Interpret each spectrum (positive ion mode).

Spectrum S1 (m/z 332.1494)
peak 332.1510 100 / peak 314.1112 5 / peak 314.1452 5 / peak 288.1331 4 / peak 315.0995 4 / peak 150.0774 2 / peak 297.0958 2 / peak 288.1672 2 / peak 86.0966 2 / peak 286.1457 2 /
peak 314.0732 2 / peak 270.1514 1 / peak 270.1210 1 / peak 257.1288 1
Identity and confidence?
Best ion formula, uncertain: C18H22NO5+. This scan alone may not settle the call. RT = 122 s

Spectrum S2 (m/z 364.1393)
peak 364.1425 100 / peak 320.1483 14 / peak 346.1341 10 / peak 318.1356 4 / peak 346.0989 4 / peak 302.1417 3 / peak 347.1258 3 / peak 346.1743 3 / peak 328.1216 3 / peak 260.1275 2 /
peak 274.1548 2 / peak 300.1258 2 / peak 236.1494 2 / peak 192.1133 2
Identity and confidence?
Neutral losses: CO2 to 320.1483. RT = 123 s

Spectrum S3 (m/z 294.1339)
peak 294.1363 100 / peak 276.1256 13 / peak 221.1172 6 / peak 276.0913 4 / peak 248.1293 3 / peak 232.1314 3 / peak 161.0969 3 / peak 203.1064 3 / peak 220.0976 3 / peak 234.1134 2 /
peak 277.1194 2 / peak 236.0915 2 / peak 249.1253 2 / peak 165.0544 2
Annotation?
Neutral losses: CH2O2 to 248.1293, C2H4O2 to 234.1134. RT = 123 s

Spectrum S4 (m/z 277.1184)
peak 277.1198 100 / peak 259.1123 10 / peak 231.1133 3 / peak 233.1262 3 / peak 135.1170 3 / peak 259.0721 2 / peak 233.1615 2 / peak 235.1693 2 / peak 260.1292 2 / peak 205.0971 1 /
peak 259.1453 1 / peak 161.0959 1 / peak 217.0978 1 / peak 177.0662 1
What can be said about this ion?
The ion is C14H17N2O4+. This scan alone may not settle the call. RT = 125 s

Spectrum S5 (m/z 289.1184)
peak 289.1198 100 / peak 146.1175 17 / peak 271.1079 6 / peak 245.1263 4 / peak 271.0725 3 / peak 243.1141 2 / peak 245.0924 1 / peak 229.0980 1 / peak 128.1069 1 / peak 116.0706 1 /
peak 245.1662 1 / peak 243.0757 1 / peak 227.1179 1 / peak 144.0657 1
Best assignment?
Ion C15H17N2O4+, likely [M+H]+ of C15H16N2O4; structure open. RT = 126 s

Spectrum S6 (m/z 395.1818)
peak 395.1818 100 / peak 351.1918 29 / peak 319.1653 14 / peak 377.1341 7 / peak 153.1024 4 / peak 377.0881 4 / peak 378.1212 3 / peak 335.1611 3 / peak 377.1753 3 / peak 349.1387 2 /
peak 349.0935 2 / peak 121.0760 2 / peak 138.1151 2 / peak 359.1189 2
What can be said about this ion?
Ranked ion formulas (unconfirmed): C19H27N2O7+, score 0.21. Neutral losses: CO2 to 351.1918, C2H4O2 to 335.1611. Low-mass fragments fit 153.1024 C8H13N2O+, 121.0760 C7H9N2+. RT = 129 s

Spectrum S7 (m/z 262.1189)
peak 262.1161 100 C13H16N3O3+ precursor / peak 173.0708 42 C10H9N2O+ / peak 244.1077 40 C13H14N3O2+ / peak 216.1144 37 / peak 218.1291 34 C12H16N3O+ / peak 217.0609 14 C11H9N2O3+ / peak 244.1334 10 / peak 189.0660 10 C10H9N2O2+ / peak 204.1018 9 C12H14NO2+ / peak 191.0817 8 C10H11N2O2+ /
peak 145.0763 6 C9H9N2+ / peak 146.0837 4 C9H10N2+• / peak 245.0905 4 / peak 218.0934 4
Best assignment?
Ion C13H16N3O3+, likely [M+H]+ of C13H15N3O3; structure open. RT = 131 s

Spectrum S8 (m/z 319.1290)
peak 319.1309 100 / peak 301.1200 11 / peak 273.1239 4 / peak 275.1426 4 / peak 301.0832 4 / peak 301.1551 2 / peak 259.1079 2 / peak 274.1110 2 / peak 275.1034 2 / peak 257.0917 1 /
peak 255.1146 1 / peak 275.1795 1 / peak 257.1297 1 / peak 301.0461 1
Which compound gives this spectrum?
Neutral losses: CH2O2 to 273.1239, C2H4O2 to 259.1079. RT = 132 s

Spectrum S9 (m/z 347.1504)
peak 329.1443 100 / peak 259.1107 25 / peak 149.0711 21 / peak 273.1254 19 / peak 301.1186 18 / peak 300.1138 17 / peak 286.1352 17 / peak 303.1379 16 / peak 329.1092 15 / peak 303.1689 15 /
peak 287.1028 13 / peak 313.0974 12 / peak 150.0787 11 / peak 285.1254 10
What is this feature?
Unknown. RT = 135 s

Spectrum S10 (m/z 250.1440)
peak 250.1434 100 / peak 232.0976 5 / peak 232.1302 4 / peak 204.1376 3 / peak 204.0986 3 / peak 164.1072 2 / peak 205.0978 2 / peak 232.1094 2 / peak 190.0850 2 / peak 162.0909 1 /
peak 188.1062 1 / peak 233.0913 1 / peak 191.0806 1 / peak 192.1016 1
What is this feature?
The ion is C14H20NO3+. RT = 137 s

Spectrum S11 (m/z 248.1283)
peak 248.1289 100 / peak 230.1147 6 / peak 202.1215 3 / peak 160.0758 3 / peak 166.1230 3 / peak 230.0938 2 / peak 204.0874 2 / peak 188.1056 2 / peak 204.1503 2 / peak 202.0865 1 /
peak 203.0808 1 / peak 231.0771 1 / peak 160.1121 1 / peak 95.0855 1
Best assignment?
Best ion formula, uncertain: C14H18NO3+. RT = 137 s

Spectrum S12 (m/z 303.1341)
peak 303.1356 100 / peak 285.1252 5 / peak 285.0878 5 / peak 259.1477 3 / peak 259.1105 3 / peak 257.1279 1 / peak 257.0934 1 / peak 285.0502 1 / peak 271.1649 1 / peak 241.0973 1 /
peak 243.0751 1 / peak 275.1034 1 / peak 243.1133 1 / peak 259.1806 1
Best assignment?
Best ion formula, uncertain: C16H19N2O4+. This ion alone may not settle the call. RT = 138 s

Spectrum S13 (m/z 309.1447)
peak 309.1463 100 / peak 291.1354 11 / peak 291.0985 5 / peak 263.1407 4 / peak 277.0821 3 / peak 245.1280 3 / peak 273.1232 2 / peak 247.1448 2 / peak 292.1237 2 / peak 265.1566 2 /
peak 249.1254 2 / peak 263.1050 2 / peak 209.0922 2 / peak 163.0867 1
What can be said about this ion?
Best ion formula, uncertain: C15H21N2O5+. This scan alone may not settle the call. RT = 138 s

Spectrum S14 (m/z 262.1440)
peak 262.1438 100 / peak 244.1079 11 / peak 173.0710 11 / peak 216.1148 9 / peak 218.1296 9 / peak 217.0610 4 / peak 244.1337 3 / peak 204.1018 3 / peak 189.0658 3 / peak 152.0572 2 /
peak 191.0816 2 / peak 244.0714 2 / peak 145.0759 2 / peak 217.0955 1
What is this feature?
Best ion formula, uncertain: C15H20NO3+. RT = 139 s

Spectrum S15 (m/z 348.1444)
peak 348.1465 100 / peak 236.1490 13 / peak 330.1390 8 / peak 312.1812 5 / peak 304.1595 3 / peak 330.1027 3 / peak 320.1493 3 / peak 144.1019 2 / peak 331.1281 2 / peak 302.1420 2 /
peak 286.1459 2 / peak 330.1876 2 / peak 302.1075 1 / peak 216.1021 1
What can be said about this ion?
Neutral losses: CO to 320.1493. Low-mass fragments fit 144.1019 C7H14NO2+. RT = 141 s

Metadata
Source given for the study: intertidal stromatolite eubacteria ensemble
Mass spectrometer: Q Exactive
Preparation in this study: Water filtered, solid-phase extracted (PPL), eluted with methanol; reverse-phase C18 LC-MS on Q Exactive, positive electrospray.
Run details: method: C18 reverse phase, positive ESI, Q Exactive; setting: stromatolite barrage pool; site: S4; material: pool water (dissolved organic matter)
Dataset: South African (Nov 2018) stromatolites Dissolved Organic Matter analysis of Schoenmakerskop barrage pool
